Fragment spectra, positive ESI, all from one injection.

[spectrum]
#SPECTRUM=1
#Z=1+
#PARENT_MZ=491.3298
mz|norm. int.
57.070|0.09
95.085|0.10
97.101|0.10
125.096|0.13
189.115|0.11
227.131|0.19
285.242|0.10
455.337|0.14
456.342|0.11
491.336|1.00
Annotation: Ion C27H48NaO6+, likely [M+Na]+ of C27H48O6; structure open. Another ion of the same compound would help confirm this. (p = 0.72). Elutes at 5.6 min.
Peak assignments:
- 491.336 C27H48NaO6+ (precursor)
- 285.242 C17H33O3+
- 125.096 C8H13O+
- 97.101 C7H13+
- 95.085 C7H11+
- 57.070 C4H9+

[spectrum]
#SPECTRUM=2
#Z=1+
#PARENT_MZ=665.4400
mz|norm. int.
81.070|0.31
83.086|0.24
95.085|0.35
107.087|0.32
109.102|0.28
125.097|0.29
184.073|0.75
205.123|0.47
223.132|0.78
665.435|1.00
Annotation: Low-mass fragments fit 125.097 C8H13O+, 109.102 C8H13+, 107.087 C8H11+, 95.085 C7H11+, 83.086 C6H11+, 81.070 C6H9+. Elutes at 5.6 min.

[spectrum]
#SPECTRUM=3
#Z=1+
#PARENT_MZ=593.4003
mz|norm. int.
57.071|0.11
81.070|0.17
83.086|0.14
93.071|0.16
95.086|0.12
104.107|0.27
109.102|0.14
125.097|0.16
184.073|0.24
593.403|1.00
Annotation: Low-mass fragments fit 109.102 C8H13+, 104.107 C5H14NO+, 95.086 C7H11+, 93.071 C7H9+, 83.086 C6H11+, 81.070 C6H9+, 57.071 C4H9+. Often a marker: 104.107 (choline); isomers are possible. Elutes at 5.6 min.

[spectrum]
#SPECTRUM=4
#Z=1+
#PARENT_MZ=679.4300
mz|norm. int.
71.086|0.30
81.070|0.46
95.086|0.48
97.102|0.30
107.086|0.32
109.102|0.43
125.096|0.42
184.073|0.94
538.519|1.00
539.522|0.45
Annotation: Low-mass fragments fit 109.102 C8H13+, 107.086 C8H11+, 97.102 C7H13+, 95.086 C7H11+, 81.070 C6H9+, 71.086 C5H11+. Elutes at 5.6 min.

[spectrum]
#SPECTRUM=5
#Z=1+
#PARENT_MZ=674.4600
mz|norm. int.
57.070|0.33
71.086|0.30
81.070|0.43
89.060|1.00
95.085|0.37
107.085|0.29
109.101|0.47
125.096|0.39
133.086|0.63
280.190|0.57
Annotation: Low-mass fragments fit 109.101 C8H13+, 107.085 C8H11+, 95.085 C7H11+, 89.060 C4H9O2+, 81.070 C6H9+, 71.086 C5H11+, 57.070 C4H9+. Often a marker: 89.060 (polyethylene glycol unit); isomers are possible. Tentative formulas, best first: C39H64NO8+ 0.20. Elutes at 5.6 min.

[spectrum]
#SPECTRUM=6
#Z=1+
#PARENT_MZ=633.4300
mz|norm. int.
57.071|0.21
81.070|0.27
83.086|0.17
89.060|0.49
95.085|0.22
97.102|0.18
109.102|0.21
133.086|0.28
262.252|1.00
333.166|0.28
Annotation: Low-mass fragments fit 109.102 C8H13+, 97.102 C7H13+, 95.085 C7H11+, 89.060 C4H9O2+, 83.086 C6H11+, 81.070 C6H9+, 57.071 C4H9+. Often a marker: 89.060 (polyethylene glycol unit); isomers are possible. Elutes at 5.6 min.

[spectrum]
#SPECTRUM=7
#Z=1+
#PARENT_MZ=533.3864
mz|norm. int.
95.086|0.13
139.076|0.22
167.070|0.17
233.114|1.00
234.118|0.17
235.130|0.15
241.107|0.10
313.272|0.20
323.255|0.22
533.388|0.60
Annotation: Low-mass fragments fit 95.086 C7H11+. Elutes at 5.6 min.

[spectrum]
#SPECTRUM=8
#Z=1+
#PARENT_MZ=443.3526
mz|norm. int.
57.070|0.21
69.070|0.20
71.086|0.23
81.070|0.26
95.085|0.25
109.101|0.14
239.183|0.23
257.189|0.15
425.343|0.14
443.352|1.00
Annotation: Ion C29H47O3+, likely [M+H]+ of C29H46O3; structure open. A better scan would help confirm this. (p = 0.78). Elutes at 5.6 min.
Peak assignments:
- 443.352 C29H47O3+ (precursor)
- 425.343 C29H45O2+ (H2O lost)
- 257.189 C18H25O+ (C11H22O2 lost)
- 109.101 C8H13+
- 95.085 C7H11+
- 81.070 C6H9+
- 71.086 C5H11+
- 69.070 C5H9+
- 57.070 C4H9+
Possible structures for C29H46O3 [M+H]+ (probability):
- C=C(C)C1CCC2(C)CCC3(C)C(CCC4C5(C)C(O)OC(=O)C(C)(C)C5CCC43C)C12 (8%)
- CC1(C)CCC23CCC4C5(C)CCC6C(C)(C)C(O)CCC6(C)C5CCC4(OC2=O)C3C1 (3%)
- something else (89%)

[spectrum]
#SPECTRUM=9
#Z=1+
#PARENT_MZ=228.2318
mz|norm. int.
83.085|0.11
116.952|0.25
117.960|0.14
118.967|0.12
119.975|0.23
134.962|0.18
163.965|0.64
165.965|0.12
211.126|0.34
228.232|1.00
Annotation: Ion C14H30NO+, likely [M+H]+ of C14H29NO; structure open. Some main peaks are unassigned, so the spectrum may be mixed. Elutes at 5.6 min.

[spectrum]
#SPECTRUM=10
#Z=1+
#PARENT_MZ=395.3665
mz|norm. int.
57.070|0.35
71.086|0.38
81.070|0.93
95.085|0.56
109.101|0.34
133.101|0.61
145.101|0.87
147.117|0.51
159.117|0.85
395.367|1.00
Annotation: Ion C29H47+, likely [M+H-2H2O]+ of C29H50O2; structure open. Likely class: Steroids and steroid derivatives. (p = 0.86). Elutes at 5.6 min.
Peak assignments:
- 395.367 C29H47+ (precursor)
- 159.117 C12H15+
- 147.117 C11H15+
- 145.101 C11H13+
- 133.101 C10H13+
- 109.101 C8H13+
- 95.085 C7H11+
- 81.070 C6H9+
- 71.086 C5H11+
- 57.070 C4H9+

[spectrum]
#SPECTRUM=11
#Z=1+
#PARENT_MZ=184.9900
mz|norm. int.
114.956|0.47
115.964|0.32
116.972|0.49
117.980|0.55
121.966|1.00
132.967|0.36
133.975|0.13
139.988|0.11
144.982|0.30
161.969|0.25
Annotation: Reads as inorganic or metal-containing ion. (p = 0.80). Elutes at 5.6 min.

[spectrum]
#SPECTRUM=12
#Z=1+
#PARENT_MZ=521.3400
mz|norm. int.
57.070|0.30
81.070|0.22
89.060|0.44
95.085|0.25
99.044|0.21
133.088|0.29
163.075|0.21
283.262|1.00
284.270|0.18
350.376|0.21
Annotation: Ion formula probably C28H50NaO7+. A better scan would help confirm this. (p = 0.73). Elutes at 5.6 min.
Peak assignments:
- 283.262 C18H35O2+
- 163.075 C10H11O2+
- 99.044 C5H7O2+
- 95.085 C7H11+
- 81.070 C6H9+
- 57.070 C4H9+

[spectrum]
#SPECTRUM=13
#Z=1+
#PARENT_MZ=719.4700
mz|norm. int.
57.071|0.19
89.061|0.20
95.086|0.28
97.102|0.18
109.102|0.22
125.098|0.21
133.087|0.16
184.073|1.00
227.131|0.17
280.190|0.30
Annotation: Low-mass fragments fit 109.102 C8H13+, 97.102 C7H13+, 95.086 C7H11+, 89.061 C4H9O2+, 57.071 C4H9+. Often a marker: 89.061 (polyethylene glycol unit); isomers are possible. Elutes at 5.6 min.

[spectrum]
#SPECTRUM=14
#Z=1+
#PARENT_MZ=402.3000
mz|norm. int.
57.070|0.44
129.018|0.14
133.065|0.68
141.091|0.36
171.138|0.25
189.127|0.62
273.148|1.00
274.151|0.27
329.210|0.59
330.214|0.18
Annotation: Ion formula probably C23H41NNaO3+. Another ion of the same compound would help confirm this. (p = 0.56). Elutes at 5.6 min.
Peak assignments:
- 329.210 C19H30NaO3+ (C4H11N lost)
- 273.148 C15H22NaO3+ (C8H19N lost)
- 189.127 C13H17O+
- 171.138 C10H19O2+
- 141.091 C8H13O2+
- 133.065 C9H9O+
- 57.070 C4H9+

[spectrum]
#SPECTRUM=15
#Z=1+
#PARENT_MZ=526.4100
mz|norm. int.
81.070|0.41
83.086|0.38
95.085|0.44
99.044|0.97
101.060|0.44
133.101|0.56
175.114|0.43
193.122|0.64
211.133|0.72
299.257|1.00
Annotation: Ion C30H56NO6+, likely [M+NH4]+ of C30H52O6; structure open. (p = 0.90). Elutes at 5.6 min.
Peak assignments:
- 299.257 C18H35O3+
- 211.133 C12H19O3+
- 193.122 C12H17O2+
- 133.101 C10H13+
- 101.060 C5H9O2+
- 99.044 C5H7O2+
- 95.085 C7H11+
- 83.086 C6H11+
- 81.070 C6H9+

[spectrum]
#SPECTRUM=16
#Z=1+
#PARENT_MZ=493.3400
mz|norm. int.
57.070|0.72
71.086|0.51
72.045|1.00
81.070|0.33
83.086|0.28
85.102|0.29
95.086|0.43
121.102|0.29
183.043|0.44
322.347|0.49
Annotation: Low-mass fragments fit 121.102 C9H13+, 95.086 C7H11+, 85.102 C6H13+, 83.086 C6H11+, 81.070 C6H9+, 72.045 C3H6NO+, 71.086 C5H11+, 57.070 C4H9+. Elutes at 5.6 min.

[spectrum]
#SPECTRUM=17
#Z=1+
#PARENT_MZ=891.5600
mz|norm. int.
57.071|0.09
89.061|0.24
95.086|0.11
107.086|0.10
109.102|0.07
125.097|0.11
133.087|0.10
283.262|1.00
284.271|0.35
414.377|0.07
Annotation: Low-mass fragments fit 125.097 C8H13O+, 109.102 C8H13+, 107.086 C8H11+, 95.086 C7H11+, 89.061 C4H9O2+, 57.071 C4H9+. Often a marker: 89.061 (polyethylene glycol unit); isomers are possible. Elutes at 5.6 min.

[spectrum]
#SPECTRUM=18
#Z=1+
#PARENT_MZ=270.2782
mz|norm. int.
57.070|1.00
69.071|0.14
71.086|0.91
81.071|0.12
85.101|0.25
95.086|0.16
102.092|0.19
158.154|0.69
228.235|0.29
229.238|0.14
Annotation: Tentative formulas, best first: C17H36NO+ 0.66. The first would be C17H35NO as [M+H]+. Under C17H36NO+: main product ions: 158.154 C9H20NO+, 102.092 C5H12NO+, 95.086 C7H11+, 85.101 C6H13+, 81.071 C6H9+, 71.086 C5H11+, 69.071 C5H9+, 57.070 C4H9+. Elutes at 5.6 min.

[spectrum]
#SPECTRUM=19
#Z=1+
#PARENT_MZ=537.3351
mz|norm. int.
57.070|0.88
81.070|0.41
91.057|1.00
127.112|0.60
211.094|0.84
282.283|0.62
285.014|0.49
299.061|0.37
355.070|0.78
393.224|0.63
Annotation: Composition C28H50NaO8+; not identified further. (p = 0.98). Elutes at 5.6 min.
Peak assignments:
- 393.224 C20H34NaO6+ (C8H16O2 lost)
- 211.094 C9H16NaO4+
- 127.112 C8H15O+
- 81.070 C6H9+
- 57.070 C4H9+

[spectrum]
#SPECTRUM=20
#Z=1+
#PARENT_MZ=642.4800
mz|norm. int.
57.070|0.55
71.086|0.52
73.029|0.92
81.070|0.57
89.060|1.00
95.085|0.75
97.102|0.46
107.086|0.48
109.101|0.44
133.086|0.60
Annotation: Composition C32H68NO11+; not identified further. A better scan would help confirm this. (p = 0.96). Elutes at 5.6 min.
Peak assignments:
- 133.086 C6H13O3+
- 109.101 C8H13+
- 107.086 C8H11+
- 97.102 C7H13+
- 95.085 C7H11+
- 89.060 C4H9O2+
- 81.070 C6H9+
- 73.029 C3H5O2+
- 71.086 C5H11+
- 57.070 C4H9+

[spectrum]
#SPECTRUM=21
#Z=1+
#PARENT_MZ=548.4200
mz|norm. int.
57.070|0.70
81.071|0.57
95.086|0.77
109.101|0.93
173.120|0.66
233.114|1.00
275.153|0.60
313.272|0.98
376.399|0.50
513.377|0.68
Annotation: Low-mass fragments fit 109.101 C8H13+, 95.086 C7H11+, 81.071 C6H9+, 57.070 C4H9+. Elutes at 5.6 min.

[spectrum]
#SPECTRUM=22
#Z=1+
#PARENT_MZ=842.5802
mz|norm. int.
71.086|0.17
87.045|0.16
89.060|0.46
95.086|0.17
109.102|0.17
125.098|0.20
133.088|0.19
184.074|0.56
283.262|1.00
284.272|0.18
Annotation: Low-mass fragments fit 109.102 C8H13+, 95.086 C7H11+, 89.060 C4H9O2+, 87.045 C4H7O2+, 71.086 C5H11+. Often a marker: 89.060 (polyethylene glycol unit); isomers are possible. Elutes at 5.7 min.

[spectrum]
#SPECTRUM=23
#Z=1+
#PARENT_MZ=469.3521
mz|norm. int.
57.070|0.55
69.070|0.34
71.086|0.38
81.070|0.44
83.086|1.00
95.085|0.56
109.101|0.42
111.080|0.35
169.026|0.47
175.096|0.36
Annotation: Ion formula probably C27H49O6+. (p = 0.88). Elutes at 5.7 min.
Peak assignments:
- 175.096 C8H15O4+
- 111.080 C7H11O+
- 109.101 C8H13+
- 95.085 C7H11+
- 83.086 C6H11+
- 81.070 C6H9+
- 71.086 C5H11+
- 69.070 C5H9+
- 57.070 C4H9+

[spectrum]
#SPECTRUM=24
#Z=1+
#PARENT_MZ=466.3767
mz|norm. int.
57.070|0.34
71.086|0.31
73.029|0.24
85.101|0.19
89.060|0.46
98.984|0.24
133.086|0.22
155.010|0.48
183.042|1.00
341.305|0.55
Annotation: Ion C24H52NO7+, likely [M+NH4]+ of C24H48O7; structure open. (p = 0.72). Elutes at 5.7 min.
Peak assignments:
- 341.305 C21H41O3+ (C3H11NO4 lost)
- 85.101 C6H13+
- 73.029 C3H5O2+
- 71.086 C5H11+
- 57.070 C4H9+

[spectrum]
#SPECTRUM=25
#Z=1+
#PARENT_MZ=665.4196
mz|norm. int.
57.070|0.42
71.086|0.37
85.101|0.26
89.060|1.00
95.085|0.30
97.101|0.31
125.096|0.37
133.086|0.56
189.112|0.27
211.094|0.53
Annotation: Ion formula probably C35H62NaO10+. Elutes at 5.7 min.
Peak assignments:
- 211.094 C9H16NaO4+
- 189.112 C9H17O4+
- 125.096 C8H13O+
- 97.101 C7H13+
- 95.085 C7H11+
- 85.101 C6H13+
- 71.086 C5H11+
- 57.070 C4H9+

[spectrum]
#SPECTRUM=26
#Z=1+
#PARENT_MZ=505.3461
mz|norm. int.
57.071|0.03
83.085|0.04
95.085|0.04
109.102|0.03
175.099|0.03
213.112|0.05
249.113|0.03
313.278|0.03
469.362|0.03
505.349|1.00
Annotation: Ion formula probably C28H50NaO6+. Another ion of the same compound would help confirm this. (p = 0.55). Elutes at 5.7 min.
Peak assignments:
- 505.349 C28H50NaO6+ (precursor)
- 249.113 C14H17O4+
- 213.112 C11H17O4+
- 109.102 C8H13+
- 95.085 C7H11+
- 83.085 C6H11+
- 57.071 C4H9+

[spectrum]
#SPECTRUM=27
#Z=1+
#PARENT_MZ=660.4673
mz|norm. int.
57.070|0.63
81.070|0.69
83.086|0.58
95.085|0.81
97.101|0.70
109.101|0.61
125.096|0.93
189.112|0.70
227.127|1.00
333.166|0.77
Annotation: Composition C35H66NO10+; not identified further. Likely class: Glycerolipids. A better scan would help confirm this. (p = 0.98). Elutes at 5.7 min.
Peak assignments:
- 227.127 C12H19O4+
- 189.112 C9H17O4+
- 125.096 C8H13O+
- 109.101 C8H13+
- 97.101 C7H13+
- 95.085 C7H11+
- 83.086 C6H11+
- 81.070 C6H9+
- 57.070 C4H9+

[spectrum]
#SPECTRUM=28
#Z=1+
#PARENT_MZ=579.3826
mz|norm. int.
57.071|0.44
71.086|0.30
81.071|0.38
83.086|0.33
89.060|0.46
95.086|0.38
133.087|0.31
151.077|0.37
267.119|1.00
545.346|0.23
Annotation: Ion formula probably C31H56NaO8+. (p = 0.56). Elutes at 5.7 min.
Peak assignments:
- 267.119 C12H20NaO5+
- 95.086 C7H11+
- 83.086 C6H11+
- 81.071 C6H9+
- 71.086 C5H11+
- 57.071 C4H9+

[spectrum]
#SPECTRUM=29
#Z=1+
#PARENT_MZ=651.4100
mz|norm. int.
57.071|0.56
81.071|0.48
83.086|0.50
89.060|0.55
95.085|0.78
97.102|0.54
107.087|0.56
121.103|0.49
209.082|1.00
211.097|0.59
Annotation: Ion formula probably C36H59O10+. (p = 0.63). Elutes at 5.7 min.
Peak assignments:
- 211.097 C11H15O4+
- 209.082 C11H13O4+
- 107.087 C8H11+
- 97.102 C7H13+
- 95.085 C7H11+
- 83.086 C6H11+
- 81.071 C6H9+
- 57.071 C4H9+

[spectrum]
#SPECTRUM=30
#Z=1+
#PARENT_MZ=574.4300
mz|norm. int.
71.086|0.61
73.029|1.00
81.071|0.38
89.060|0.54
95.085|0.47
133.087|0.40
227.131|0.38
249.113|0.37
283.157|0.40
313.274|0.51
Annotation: Composition C31H60NO8+; not identified further. A better scan would help confirm this. (p = 0.96). Elutes at 5.7 min.
Peak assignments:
- 313.274 C19H37O3+
- 249.113 C14H17O4+
- 95.085 C7H11+
- 81.071 C6H9+
- 73.029 C3H5O2+
- 71.086 C5H11+

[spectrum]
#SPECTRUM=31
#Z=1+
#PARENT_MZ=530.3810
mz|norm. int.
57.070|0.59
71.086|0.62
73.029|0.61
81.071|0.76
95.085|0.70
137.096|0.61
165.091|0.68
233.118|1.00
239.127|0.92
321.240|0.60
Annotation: Low-mass fragments fit 95.085 C7H11+, 81.071 C6H9+, 73.029 C3H5O2+, 71.086 C5H11+, 57.070 C4H9+. Elutes at 5.7 min.

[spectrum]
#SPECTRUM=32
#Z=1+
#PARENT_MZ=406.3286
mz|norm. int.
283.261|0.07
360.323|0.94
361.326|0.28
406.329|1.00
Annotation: Ion formula probably C25H44NO3+. A better scan would help confirm this. (p = 0.78). Elutes at 5.7 min.
Peak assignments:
- 406.329 C25H44NO3+ (precursor)
- 360.323 C24H42NO+ (CH2O2 lost)
- 283.261 C18H35O2+ (C7H9NO lost)
Possible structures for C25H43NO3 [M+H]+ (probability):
- 2-amino-3-(4-hexadecoxyphenyl)propanoic acid, CCCCCCCCCCCCCCCCOc1ccc(CC(N)C(=O)O)cc1 (14%)
- 2-(hexadecylamino)-3-(4-hydroxyphenyl)propanoic acid, CCCCCCCCCCCCCCCCNC(Cc1ccc(O)cc1)C(=O)O (7%)
- something else (79%)

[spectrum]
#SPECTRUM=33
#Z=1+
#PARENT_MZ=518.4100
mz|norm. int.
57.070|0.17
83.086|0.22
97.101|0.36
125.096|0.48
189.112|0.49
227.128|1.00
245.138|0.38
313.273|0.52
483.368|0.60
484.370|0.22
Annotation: Ion formula probably C28H56NO7+. Elutes at 5.7 min.
Peak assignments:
- 483.368 C28H51O6+ (H2O + NH3 lost)
- 313.273 C19H37O3+
- 245.138 C12H21O5+
- 227.128 C12H19O4+
- 189.112 C9H17O4+
- 125.096 C8H13O+
- 97.101 C7H13+
- 83.086 C6H11+
- 57.070 C4H9+

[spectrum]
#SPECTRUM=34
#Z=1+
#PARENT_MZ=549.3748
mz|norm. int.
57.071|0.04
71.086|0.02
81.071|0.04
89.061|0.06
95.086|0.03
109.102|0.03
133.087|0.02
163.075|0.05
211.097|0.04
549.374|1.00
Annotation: Ion formula probably C30H54NaO7+. Elutes at 5.7 min.
Peak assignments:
- 549.374 C30H54NaO7+ (precursor)
- 211.097 C11H15O4+
- 163.075 C10H11O2+
- 109.102 C8H13+
- 95.086 C7H11+
- 81.071 C6H9+
- 71.086 C5H11+
- 57.071 C4H9+

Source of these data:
Species: Homo sapiens
Instrument: Q Exactive
Preparation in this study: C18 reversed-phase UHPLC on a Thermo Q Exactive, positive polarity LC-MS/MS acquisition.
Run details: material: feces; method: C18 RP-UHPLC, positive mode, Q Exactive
Dataset: ONR HumanStudy
Tags: Sleep
Accession: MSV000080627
